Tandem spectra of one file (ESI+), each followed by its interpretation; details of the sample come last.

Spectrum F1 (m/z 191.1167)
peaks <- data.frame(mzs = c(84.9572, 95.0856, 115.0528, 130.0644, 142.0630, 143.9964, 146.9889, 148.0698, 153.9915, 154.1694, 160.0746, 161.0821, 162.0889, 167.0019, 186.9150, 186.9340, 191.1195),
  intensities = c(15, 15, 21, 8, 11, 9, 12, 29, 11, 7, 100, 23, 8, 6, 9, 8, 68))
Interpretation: C11H15N2O+; most likely C11H14N2O as [M+H]+. No structure assigned. A better scan would help confirm this. Observed at 47 s.
Chance of each structure for C11H14N2O [M+H]+: N-Methylserotonin, CNCCc1c[nH]c2ccc(O)cc12 0.22 | Norpsilocin, CNCCc1c[nH]c2cccc(O)c12 0.06 | alline, CN1CCC2(O)c3ccccc3NC12 0.04 | other 0.68
Peak assignments: 95.0856: C7H11+ loss of C4H4N2O | 115.0528: C9H7+ loss of C2H8N2O | 130.0644: C9H8N+ loss of C2H7NO | 160.0746: C10H10NO+ loss of CH5N | 191.1195: precursor

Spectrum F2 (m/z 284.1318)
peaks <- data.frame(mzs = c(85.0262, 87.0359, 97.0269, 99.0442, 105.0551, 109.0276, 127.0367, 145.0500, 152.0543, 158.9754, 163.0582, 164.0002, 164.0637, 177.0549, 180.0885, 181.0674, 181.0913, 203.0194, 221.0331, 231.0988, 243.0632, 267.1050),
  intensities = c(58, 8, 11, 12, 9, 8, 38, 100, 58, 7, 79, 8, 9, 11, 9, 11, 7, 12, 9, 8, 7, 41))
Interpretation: Ion formula probably C10H22NO8+. A better scan would help confirm this. Observed at 35 s.
Peak assignments: 97.0269: C5H5O2+ | 99.0442: C5H7O2+ | 105.0551: C4H9O3+ | 109.0276: C6H5O2+ | 145.0500: C6H9O4+ | 152.0543: C4H10NO5+ | 267.1050: C10H19O8+ loss of NH3

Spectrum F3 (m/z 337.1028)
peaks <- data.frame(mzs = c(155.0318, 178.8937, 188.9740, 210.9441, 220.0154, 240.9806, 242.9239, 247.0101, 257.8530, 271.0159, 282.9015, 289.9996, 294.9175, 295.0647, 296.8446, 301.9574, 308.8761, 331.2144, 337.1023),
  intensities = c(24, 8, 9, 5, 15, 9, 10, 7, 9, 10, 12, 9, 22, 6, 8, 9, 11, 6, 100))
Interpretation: Ion formula probably C18H18NaO5+. A better scan would help confirm this. Observed at 63 s.

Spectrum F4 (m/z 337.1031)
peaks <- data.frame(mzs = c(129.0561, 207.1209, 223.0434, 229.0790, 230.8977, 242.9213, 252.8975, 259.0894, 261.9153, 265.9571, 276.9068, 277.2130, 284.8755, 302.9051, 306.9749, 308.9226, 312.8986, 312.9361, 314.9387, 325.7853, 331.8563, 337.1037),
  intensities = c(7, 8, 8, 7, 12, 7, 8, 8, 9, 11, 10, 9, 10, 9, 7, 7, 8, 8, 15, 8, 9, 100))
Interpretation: Ion formula probably C18H18NaO5+. Another ion of the same compound would help confirm this. Observed at 38 s.

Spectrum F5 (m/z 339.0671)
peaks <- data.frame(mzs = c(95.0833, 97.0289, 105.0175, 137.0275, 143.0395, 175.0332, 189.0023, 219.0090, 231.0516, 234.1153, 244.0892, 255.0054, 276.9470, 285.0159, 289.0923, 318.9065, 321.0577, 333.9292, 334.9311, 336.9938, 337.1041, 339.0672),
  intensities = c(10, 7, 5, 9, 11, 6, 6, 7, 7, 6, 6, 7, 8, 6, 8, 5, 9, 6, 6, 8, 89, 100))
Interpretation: Ion formula probably C13H16NaO9+. Another ion of the same compound would help confirm this. Observed at 64 s.

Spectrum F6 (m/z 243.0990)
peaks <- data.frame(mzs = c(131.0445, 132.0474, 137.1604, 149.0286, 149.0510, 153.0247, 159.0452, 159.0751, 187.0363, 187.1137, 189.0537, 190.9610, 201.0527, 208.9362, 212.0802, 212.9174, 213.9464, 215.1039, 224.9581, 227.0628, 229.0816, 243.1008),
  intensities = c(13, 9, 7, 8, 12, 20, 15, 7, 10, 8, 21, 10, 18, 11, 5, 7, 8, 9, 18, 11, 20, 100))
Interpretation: Precursor loses CO to 215.1039, C3H6 to 201.0527, C4H8 to 187.0363. No formula scored well. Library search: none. Observed at 40 s.

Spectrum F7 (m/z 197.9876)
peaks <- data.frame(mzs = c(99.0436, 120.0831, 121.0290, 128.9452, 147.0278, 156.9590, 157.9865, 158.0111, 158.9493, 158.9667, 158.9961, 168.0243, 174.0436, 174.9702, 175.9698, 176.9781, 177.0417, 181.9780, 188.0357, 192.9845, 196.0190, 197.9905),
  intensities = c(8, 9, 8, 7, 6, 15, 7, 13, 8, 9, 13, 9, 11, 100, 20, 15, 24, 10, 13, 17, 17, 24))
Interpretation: Reads as inorganic or metal-containing ion. A better scan would help confirm this. Observed at 42 s.

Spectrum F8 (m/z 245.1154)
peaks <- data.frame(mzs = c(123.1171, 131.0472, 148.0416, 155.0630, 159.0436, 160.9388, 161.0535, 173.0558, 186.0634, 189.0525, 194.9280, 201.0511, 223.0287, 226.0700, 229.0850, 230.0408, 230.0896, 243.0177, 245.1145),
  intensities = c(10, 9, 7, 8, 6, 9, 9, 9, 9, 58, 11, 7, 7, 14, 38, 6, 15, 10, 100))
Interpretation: Ion formula probably C15H17O3+. Observed at 41 s.

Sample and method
Organism: Citrus sinensis
Mass spectrometer: maXis 4G
Preparation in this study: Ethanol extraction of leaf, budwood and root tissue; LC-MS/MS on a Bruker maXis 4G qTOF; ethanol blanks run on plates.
Sample: genotype: rootstock Sour Orange; setting: orchard grove; material: Budwood; strain: Parson Brown scion; disease rating: 2; extract: ethanol
Title: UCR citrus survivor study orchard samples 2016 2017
